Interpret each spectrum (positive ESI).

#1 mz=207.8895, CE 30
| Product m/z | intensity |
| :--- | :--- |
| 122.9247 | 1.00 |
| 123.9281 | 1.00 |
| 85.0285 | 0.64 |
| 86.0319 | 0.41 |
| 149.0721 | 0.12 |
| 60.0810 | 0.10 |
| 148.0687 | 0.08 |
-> Reads as inorganic or metal-containing ion. This scan alone may not settle the call. Eluted at 421 s.

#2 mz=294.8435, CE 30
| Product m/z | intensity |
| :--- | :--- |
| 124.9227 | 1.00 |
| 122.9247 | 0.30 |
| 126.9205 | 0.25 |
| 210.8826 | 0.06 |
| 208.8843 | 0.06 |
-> Reads as inorganic or metal-containing ion. Eluted at 420 s.

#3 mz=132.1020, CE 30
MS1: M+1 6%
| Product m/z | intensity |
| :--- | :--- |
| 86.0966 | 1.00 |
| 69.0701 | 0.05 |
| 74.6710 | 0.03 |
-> [M+H]+ of C6H13NO2; a weak lead is Isoleucine, CCC(C)C(N)C(=O)O or something close to it. Class: Carboxylic acids and derivatives. Eluted at 426 s.
Possible structures for C6H13NO2 [M+H]+ (probability): Isoleucine, CCC(C)C(N)C(=O)O, p=0.53 | Leucine, CC(C)CC(N)C(=O)O, p=0.09 | Norleucine, CCCCC(N)C(=O)O, p=0.03 | other, p=0.35
Peaks: 69.0701: C5H9+ (loss of CH5NO2) | 86.0966: C5H12N+ (loss of CH2O2)

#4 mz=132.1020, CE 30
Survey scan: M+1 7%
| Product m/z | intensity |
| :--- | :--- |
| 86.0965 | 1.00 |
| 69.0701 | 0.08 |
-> [M+H]+ of C6H13NO2; a weak lead is Isoleucine, CCC(C)C(N)C(=O)O or something close to it. Eluted at 422 s.
Possible structures for C6H13NO2 [M+H]+ (probability): Isoleucine, CCC(C)C(N)C(=O)O, p=0.53 | Leucine, CC(C)CC(N)C(=O)O, p=0.09 | Norleucine, CCCCC(N)C(=O)O, p=0.03 | other, p=0.35
Peaks: 69.0701: C5H9+ (loss of CH5NO2) | 86.0965: C5H12N+ (loss of CH2O2)

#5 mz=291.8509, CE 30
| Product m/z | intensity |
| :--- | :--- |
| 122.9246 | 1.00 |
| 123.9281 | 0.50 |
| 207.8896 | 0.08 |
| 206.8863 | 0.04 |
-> Reads as inorganic or metal-containing ion. Eluted at 420 s.

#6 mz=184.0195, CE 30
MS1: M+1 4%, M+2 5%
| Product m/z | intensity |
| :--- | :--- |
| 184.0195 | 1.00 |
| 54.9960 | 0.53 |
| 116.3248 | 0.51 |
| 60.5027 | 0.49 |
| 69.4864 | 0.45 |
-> Composition C6H11KNOS+; not identified further. This ion alone may not settle the call. Some main peaks are unassigned, so the spectrum may be mixed. Eluted at 422 s.

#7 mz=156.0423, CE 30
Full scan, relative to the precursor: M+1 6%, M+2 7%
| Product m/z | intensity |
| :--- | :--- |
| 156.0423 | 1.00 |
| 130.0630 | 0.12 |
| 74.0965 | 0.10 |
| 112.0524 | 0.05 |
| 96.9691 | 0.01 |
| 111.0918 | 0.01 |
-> Mass differences fit CO2 to 112.0524. Formula: undetermined. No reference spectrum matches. Eluted at 423 s.

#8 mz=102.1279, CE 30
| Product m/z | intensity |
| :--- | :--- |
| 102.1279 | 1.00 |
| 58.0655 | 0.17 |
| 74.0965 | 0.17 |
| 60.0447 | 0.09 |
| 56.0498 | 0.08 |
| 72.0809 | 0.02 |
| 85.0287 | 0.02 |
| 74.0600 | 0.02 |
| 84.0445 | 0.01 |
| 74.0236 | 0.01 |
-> C6H16N+; most likely C6H15N as [M+H]+. No structure assigned. Class: Organonitrogen compounds. Eluted at 425 s.
Possible structures for C6H15N [M+H]+ (probability): Triethylamine, CCN(CC)CC, p=0.44 | other, p=0.56
Peaks: 58.0655: C3H8N+ (loss of C3H8) | 72.0809: C4H10N+ (loss of C2H6) | 74.0965: C4H12N+ (loss of C2H4) | 102.1279: C6H16N+ precursor

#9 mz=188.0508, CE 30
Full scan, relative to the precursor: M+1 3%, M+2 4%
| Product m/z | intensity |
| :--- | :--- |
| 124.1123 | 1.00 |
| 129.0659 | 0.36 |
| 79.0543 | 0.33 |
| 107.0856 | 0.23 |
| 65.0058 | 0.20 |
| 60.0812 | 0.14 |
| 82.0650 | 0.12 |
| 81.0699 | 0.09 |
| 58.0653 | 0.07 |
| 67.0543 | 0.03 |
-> Composition C6H15KNOS+; not identified further. This ion alone may not settle the call. Eluted at 421 s.

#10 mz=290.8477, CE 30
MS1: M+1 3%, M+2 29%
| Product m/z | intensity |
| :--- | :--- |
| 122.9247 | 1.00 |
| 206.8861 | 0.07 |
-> Reads as inorganic or metal-containing ion. This scan alone may not settle the call. Eluted at 426 s.

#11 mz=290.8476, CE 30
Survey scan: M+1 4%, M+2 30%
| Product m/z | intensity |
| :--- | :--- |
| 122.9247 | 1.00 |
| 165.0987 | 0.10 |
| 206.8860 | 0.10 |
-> Reads as inorganic or metal-containing ion. This scan alone may not settle the call. Eluted at 423 s.

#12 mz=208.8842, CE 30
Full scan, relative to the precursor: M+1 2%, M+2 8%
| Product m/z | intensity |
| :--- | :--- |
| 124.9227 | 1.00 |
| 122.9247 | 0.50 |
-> Reads as inorganic or metal-containing ion. This scan alone may not settle the call. Eluted at 419 s.

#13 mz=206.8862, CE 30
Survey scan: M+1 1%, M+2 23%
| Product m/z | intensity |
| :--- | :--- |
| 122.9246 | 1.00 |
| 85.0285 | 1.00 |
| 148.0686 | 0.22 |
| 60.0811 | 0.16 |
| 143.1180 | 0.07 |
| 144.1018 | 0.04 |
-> Reads as inorganic or metal-containing ion. This scan alone may not settle the call. Eluted at 423 s.

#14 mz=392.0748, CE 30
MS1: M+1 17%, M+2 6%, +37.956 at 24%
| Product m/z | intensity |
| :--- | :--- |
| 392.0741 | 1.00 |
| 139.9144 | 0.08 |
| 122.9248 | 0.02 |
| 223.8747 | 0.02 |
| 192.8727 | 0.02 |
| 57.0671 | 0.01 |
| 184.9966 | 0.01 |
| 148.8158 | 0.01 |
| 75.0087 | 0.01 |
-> Composition C16H19KNO8+; not identified further. This ion alone may not settle the call. Eluted at 425 s.

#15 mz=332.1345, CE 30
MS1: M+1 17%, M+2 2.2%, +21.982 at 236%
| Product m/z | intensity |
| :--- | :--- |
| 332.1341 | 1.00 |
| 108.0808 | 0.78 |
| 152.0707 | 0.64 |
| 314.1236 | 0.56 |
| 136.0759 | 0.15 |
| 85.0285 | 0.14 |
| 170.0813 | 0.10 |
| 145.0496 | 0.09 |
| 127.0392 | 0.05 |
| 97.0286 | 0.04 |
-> [M+H]+ of C14H21NO8; a weak lead is Pyridoxine + O-Hex, Cc1ncc(COC2OC(CO)C(O)C(O)C2O)c(CO)c1O or something close to it. Class: Pyridines and derivatives. Eluted at 426 s.
Possible structures for C14H21NO8 [M+H]+ (probability): Pyridoxine + O-Hex, Cc1ncc(COC2OC(CO)C(O)C(O)C2O)c(CO)c1O, p=0.24 | Cc1ncc(COCC2OC(O)C(O)C(O)C2O)c(CO)c1O, p=0.06 | Cc1ncc(COC2(CO)OC(CO)C(O)C2O)c(CO)c1O, p=0.04 | other, p=0.66
Peaks: 85.0285: C4H5O2+ | 97.0286: C5H5O2+ | 108.0808: C7H10N+ | 127.0392: C6H7O3+ | 136.0759: C8H10NO+ (loss of C6H12O7) | 145.0496: C6H9O4+ (loss of C8H13NO4) | 152.0707: C8H10NO2+ (loss of C6H12O6) | 170.0813: C8H12NO3+ (loss of C6H10O5) | 314.1236: C14H20NO7+ (loss of H2O) | 332.1341: C14H22NO8+ precursor

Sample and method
Sample origin: Arabidopsis thaliana
Mass spectrometer: Thermo Q Exactive HF hybrid Orbitrap
Run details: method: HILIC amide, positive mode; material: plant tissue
Dataset: Arabidopsis Nit1 knockout metabolomics
